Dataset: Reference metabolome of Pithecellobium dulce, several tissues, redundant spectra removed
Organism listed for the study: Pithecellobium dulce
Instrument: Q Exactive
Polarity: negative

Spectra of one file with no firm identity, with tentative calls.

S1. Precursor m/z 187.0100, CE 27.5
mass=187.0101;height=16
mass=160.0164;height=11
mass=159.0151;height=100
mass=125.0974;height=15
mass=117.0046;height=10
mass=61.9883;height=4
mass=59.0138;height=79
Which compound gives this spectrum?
Neutral losses: CO to 159.0151.

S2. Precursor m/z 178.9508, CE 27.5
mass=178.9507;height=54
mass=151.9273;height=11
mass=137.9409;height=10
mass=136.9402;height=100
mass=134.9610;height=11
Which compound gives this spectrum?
Likely inorganic or metal-containing ion. Confidence 0.80.

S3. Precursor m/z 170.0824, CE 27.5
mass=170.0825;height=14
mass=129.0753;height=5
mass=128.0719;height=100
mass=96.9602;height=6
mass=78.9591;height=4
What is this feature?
Formula candidates: C8H12NO3- (score 0.48, explains 68%). Neutral losses: C2H2O to 128.0719. Small ions: 128.0719 C6H10NO2-.

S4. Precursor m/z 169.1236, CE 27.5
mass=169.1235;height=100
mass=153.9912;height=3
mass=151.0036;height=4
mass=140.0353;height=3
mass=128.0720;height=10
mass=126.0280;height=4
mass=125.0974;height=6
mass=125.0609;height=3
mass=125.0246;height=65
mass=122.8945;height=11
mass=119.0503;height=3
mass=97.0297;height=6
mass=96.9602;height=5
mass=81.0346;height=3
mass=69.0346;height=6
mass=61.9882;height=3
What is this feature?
Likely formula C10H18O2 ([M-H]-, ion C10H17O2-).

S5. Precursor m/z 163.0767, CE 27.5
mass=163.0767;height=5 C10H11O2- (precursor)
mass=149.0565;height=9
mass=148.0532;height=100 C9H8O2-•
mass=119.0505;height=18 C8H7O- loss of C2H4O
Which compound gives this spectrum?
Likely formula C10H12O2 ([M-H]-, ion C10H11O2-). Confidence 0.99.
Candidates for C10H12O2 [M-H]-, with the chance of each: Isoeugenol, CC=Cc1ccc(O)c(OC)c1 (24%) | Chavibetol, C=CCc1ccc(OC)c(O)c1 (11%) | o-Eugenol, C=CCc1cccc(OC)c1O (4%) | other (61%)

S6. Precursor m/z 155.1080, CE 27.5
mass=155.1080;height=100 C9H15O2- (precursor)
mass=140.0118;height=4
mass=127.0034;height=3
mass=125.0443;height=1
mass=114.0563;height=13
mass=113.0248;height=1
mass=111.0818;height=3 C7H11O- loss of C2H4O
mass=111.0454;height=3 C6H7O2- loss of C3H8
mass=111.0086;height=3
mass=93.0348;height=2 C6H5O- loss of C3H10O
mass=85.0297;height=1 C4H5O2- loss of C5H10
mass=84.0456;height=2
mass=84.0094;height=1
mass=83.0503;height=2 C5H7O- loss of C4H8O
mass=83.0139;height=6 C4H3O2- loss of C5H12
mass=81.0347;height=1 C5H5O- loss of C4H10O
mass=71.0139;height=2 C3H3O2- loss of C6H12
mass=68.9985;height=1 C3HO2- loss of C6H14
mass=67.0188;height=1 C4H3O- loss of C5H12O
mass=59.0139;height=4 C2H3O2- loss of C7H12
mass=57.0343;height=1 C3H5O- loss of C6H10O
mass=55.0188;height=5 C3H3O-
Identity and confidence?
Likely formula C9H16O2 ([M-H]-, ion C9H15O2-). Confidence 0.99.

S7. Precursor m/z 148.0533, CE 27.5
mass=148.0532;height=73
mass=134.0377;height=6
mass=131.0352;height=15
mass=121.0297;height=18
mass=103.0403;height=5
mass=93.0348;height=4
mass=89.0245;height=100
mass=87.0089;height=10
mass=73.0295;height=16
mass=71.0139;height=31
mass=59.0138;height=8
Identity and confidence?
No confident match or formula.

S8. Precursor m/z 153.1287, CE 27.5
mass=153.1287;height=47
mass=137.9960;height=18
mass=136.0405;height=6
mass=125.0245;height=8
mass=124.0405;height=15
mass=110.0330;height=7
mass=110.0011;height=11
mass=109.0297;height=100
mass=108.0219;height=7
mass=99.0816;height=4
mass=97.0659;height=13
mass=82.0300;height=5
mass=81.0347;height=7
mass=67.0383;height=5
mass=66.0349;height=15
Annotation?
Likely formula C10H18O ([M-H]-, ion C10H17O-). Much of the strong signal is not assigned to this ion.

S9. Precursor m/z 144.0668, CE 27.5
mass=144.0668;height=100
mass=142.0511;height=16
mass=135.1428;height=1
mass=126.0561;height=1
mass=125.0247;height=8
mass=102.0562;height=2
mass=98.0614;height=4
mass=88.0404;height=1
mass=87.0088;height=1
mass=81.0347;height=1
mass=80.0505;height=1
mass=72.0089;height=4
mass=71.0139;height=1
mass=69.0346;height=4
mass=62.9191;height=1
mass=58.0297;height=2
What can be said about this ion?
Ion formula C6H10NO3-; adduct and structure open.

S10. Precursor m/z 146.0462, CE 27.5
mass=146.0462;height=25 C5H8NO4- (precursor)
mass=128.0356;height=43 C5H6NO3- loss of H2O
mass=103.0597;height=5
mass=102.0562;height=100 C4H8NO2- loss of CO2
mass=85.0297;height=8 C4H5O2- loss of CH3NO2
mass=59.0138;height=9 C2H3O2- acetate or sugar cross-ring ion
Annotation?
Likely glutamic acid, NC(CCC(=O)O)C(=O)O (C5H9NO4, [M-H]-). Confidence 0.85.
Candidates for C5H9NO4 [M-H]-, with the chance of each: glutamic acid, NC(CCC(=O)O)C(=O)O (85%) | other (15%)

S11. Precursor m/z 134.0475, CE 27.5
mass=134.0474;height=100 C5H4N5- (precursor)
mass=107.0365;height=26 C4H3N4- loss of HCN
mass=92.0256;height=6 C4H2N3- loss of CH2N2
Identity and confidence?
Tentatively Adenine, Nc1nc[nH]c2ncnc1-2 (C5H5N5, [M-H]-). Confidence 0.60.
Candidates for C5H5N5 [M-H]-, with the chance of each: Adenine, Nc1nc[nH]c2ncnc1-2 (60%) | 1H-Pyrazolo[3,4-d]pyrimidin-4-amine, Nc1ncnc2[nH]ncc12 (5%) | other (35%)

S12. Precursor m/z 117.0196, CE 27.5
mass=117.0196;height=18 C4H5O4- (precursor)
mass=99.0089;height=9 C4H3O3- loss of H2O
mass=73.0295;height=100 C3H5O2- loss of CO2
Identity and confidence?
Likely Succinic acid, O=C(O)CCC(=O)O (C4H6O4, [M-H]-). Confidence 0.73.
Candidates for C4H6O4 [M-H]-, with the chance of each: Succinic acid, O=C(O)CCC(=O)O (73%) | other (27%)

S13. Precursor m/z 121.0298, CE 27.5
mass=121.0297;height=100 C7H5O2- (precursor)
mass=108.0219;height=2 C6H4O2-•
mass=94.0300;height=2
mass=93.0345;height=1 C6H5O- loss of CO
mass=91.0191;height=1
mass=69.9629;height=1
Identity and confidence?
Likely formula C7H6O2 ([M-H]-, ion C7H5O2-). Confidence 0.92.
Candidates for C7H6O2 [M-H]-, with the chance of each: 2-Hydroxybenzaldehyde, O=Cc1ccccc1O (41%) | other (59%)

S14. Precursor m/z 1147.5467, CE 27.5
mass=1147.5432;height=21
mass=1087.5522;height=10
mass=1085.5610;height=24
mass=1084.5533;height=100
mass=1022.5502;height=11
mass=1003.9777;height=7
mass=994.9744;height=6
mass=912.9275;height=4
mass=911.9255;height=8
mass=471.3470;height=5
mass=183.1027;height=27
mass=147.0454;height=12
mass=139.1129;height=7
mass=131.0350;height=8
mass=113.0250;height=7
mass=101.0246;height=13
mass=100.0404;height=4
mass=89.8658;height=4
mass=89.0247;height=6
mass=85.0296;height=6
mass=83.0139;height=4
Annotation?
Small ions: 139.1129 C9H15O-, 131.0350 C5H7O4-, 113.0250 C5H5O3-, 101.0246 C4H5O3-, 89.0247 C3H5O3-, 85.0296 C4H5O2-.

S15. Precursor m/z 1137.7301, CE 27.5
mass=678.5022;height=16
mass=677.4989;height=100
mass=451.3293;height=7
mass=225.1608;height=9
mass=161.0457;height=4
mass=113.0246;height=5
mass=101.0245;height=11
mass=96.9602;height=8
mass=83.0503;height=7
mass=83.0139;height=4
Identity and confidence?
Small ions: 113.0246 C5H5O3-, 101.0245 C4H5O3-, 83.0503 C5H7O-.
